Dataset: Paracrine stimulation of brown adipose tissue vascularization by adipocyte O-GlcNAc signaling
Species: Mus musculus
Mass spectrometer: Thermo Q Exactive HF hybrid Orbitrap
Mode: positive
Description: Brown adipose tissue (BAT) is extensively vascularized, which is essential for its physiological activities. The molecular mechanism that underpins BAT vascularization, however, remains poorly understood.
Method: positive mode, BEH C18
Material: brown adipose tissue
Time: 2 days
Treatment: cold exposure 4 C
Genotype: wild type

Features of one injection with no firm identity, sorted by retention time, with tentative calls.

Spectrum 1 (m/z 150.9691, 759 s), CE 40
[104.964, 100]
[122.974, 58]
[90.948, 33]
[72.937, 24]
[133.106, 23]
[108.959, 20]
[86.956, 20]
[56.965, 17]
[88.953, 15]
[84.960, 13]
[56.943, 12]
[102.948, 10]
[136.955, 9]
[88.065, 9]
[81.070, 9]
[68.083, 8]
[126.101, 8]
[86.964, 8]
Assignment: Reads as inorganic or metal-containing ion.

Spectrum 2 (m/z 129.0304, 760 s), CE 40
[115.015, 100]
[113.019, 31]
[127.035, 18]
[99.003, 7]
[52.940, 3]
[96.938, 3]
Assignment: Probably not a sample metabolite as such: magnesium adduct ion, MgC6H5N2+. This scan alone may not settle the call.

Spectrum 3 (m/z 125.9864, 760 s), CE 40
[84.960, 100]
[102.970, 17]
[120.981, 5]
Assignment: Probably not a sample metabolite as such: calcium adduct ion, CaC3H4NO2+.
